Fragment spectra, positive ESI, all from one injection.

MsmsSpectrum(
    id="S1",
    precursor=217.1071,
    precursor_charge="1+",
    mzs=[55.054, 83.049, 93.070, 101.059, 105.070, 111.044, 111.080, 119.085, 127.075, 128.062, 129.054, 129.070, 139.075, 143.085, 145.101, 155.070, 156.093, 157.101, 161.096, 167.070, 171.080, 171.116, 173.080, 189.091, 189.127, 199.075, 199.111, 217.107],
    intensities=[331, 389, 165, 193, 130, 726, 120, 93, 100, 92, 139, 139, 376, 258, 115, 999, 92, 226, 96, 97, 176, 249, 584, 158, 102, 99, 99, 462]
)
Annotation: Best ion formula, uncertain: C10H17O5+. Estimated probability 0.84. Retention time: 277 s.
Peaks: 55.054 = C4H7+ | 83.049 = C5H7O+ | 93.070 = C7H9+ | 101.059 = C5H9O2+ | 105.070 = C8H9+ | 111.044 = C6H7O2+ | 111.080 = C7H11O+ | 119.085 = C9H11+ loss of CH6O5 | 127.075 = C7H11O2+ loss of C3H6O3 | 129.054 = C6H9O3+ loss of C4H8O2 | 139.075 = C8H11O2+ loss of C2H6O3 | 155.070 = C8H11O3+ loss of C2H6O2 | 167.070 = C9H11O3+ loss of CH6O2 | 173.080 = C8H13O4+ loss of C2H4O | 217.107 = C10H17O5+ (precursor)
Ranked candidates: Lactone G (AA-DEG), O=C1CCCCC(=O)OCCOCCO1 as [M+H]+ (0.21) | bis(2-hydroxyethyl) hexanedioate, O=C(CCCCC(=O)OCCO)OCCO as [M+H-H2O]+ (0.04) | other (0.75)

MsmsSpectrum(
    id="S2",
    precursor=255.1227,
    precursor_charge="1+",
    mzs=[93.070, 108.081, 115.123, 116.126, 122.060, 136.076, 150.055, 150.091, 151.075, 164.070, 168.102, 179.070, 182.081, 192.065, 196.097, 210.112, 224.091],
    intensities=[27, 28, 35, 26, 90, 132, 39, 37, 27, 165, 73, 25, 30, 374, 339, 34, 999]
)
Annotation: Likely calcium adduct ion: CaC7H23N2O5+. Estimated probability 0.51. Retention time: 271 s.

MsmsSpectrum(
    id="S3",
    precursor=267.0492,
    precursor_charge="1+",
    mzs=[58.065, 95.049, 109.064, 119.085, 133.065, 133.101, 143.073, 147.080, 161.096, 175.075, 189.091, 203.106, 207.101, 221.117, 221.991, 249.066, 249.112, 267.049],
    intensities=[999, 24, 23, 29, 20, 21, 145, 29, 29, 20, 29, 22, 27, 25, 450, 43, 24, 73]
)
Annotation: Tentatively 5-Bromo-DMT, CN(C)CCc1c[nH]c2ccc(Br)cc12 or a related isomer (C12H15BrN2, [M+H]+). Class: Indoles and derivatives. Estimated probability 0.51. Retention time: 275 s.
Peaks: 58.065 = C3H8N+ | 143.073 = C10H9N+• | 221.991 = C10H9BrN+ loss of C2H7N | 267.049 = C12H16BrN2+ (precursor)
Ranked candidates for C12H15BrN2 [M+H]+: 5-Bromo-DMT, CN(C)CCc1c[nH]c2ccc(Br)cc12 (0.35) | 2-(6-bromo-1H-indol-3-yl)-N,N-dimethylethanamine, CN(C)CCc1c[nH]c2cc(Br)ccc12 (0.05) | other (0.60)

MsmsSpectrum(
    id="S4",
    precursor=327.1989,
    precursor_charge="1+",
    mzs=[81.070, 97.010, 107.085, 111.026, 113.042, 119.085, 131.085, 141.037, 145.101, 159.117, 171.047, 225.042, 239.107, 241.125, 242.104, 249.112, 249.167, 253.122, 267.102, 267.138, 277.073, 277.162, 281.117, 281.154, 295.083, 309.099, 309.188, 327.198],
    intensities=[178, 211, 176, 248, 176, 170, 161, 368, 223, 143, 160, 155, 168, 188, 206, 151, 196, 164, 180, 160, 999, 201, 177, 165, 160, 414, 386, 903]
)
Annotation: The ion is C18H31O3S+. This scan alone may not settle the call. Estimated probability 0.93. Retention time: 276 s.
Peaks: 81.070 = C6H9+ | 97.010 = C5H5S+ | 107.085 = C8H11+ | 111.026 = C6H7S+ | 113.042 = C6H9S+ | 119.085 = C9H11+ | 131.085 = C10H11+ | 141.037 = C7H9OS+ | 145.101 = C11H13+ | 159.117 = C12H15+ | 171.047 = C8H11O2S+ | 241.125 = C13H21O2S+ loss of C5H10O | 249.167 = C16H25S+ loss of C2H6O3 | 277.162 = C17H25OS+ loss of CH6O2 | 309.188 = C18H29O2S+ loss of H2O | 327.198 = C18H31O3S+ (precursor)

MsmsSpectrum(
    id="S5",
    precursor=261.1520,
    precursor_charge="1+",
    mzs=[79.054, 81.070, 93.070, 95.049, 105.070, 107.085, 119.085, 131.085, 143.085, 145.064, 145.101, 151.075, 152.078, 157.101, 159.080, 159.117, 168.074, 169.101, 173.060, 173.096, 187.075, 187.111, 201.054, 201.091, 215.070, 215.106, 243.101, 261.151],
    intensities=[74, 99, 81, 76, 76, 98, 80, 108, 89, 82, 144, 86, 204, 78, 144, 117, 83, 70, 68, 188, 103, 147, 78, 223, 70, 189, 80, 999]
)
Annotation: Low-mass fragments fit 81.070 C6H9+. Retention time: 272 s.

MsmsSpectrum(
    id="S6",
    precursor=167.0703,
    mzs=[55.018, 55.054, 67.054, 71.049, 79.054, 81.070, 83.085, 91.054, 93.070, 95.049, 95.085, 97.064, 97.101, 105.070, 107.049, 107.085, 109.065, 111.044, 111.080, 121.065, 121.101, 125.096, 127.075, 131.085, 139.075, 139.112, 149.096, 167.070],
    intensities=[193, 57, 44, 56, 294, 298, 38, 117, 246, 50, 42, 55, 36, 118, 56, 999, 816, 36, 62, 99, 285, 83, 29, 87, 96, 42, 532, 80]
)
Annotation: C9H11O3+; most likely C9H10O3 as [M+H]+. No structure assigned. Estimated probability 0.72. Retention time: 276 s.
Peaks: 55.018 = C3H3O+ | 55.054 = C4H7+ | 67.054 = C5H7+ | 71.049 = C4H7O+ loss of C5H4O2 | 79.054 = C6H7+ loss of C3H4O3 | 81.070 = C6H9+ loss of C3H2O3 | 91.054 = C7H7+ loss of C2H4O3 | 93.070 = C7H9+ loss of C2H2O3 | 95.049 = C6H7O+ loss of C3H4O2 | 95.085 = C7H11+ loss of C2O3 | 97.064 = C6H9O+ loss of C3H2O2 | 105.070 = C8H9+ loss of CH2O3 | 107.049 = C7H7O+ loss of C2H4O2 | 109.065 = C7H9O+ loss of C2H2O2 | 111.080 = C7H11O+ loss of C2O2 | 121.065 = C8H9O+ loss of CH2O2 | 139.075 = C8H11O2+ loss of CO | 167.070 = C9H11O3+ (precursor)

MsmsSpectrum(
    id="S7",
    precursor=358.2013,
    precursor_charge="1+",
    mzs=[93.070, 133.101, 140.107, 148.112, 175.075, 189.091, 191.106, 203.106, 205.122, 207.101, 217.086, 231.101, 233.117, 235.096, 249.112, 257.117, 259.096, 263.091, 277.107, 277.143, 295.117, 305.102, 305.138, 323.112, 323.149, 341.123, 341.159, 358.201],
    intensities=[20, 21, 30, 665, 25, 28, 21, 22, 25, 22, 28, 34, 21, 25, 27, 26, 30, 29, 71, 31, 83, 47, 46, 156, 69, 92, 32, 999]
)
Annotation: Best ion formula, uncertain: C21H28NO4+. This ion alone may not settle the call. Estimated probability 0.64. Retention time: 271 s.
Peaks: 140.107 = C8H14NO+ | 148.112 = C10H14N+ | 189.091 = C12H13O2+ | 217.086 = C13H13O3+ | 231.101 = C14H15O3+ | 249.112 = C14H17O4+ | 259.096 = C15H15O4+ loss of C6H13N | 277.143 = C16H21O4+ loss of C5H7N | 358.201 = C21H28NO4+ (precursor)

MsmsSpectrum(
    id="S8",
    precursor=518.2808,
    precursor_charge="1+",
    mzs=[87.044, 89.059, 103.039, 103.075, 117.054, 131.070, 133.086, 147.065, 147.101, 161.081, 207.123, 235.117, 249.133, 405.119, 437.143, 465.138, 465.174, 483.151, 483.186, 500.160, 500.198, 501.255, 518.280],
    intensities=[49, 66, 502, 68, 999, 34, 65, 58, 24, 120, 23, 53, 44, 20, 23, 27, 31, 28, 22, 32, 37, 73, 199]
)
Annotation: Tentatively COC(=O)COCCOCCOCCOCCOCCOCCOCCOCCOCC(=O)O or a related isomer (C21H40O13, [M+NH4]+). Class: Carboxylic acids and derivatives. Estimated probability 0.51. Retention time: 273 s.
Peaks: 87.044 = C4H7O2+ | 89.059 = C4H9O2+ | 103.039 = C4H7O3+ | 103.075 = C5H11O2+ | 117.054 = C5H9O3+ | 133.086 = C6H13O3+ | 147.065 = C6H11O4+ | 161.081 = C7H13O4+ | 235.117 = C10H19O6+ | 249.133 = C11H21O6+ | 518.280 = C21H44NO13+ (precursor)
Ranked candidates for C21H40O13 [M+NH4]+: COC(=O)COCCOCCOCCOCCOCCOCCOCCOCCOCC(=O)O (0.35) | other (0.65)

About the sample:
MS platform: Orbitrap Fusion Lumos
Material: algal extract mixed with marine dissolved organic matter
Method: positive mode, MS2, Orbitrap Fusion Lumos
Project: DOM LCMS-Interlab Study 2021 Lab5, version 2
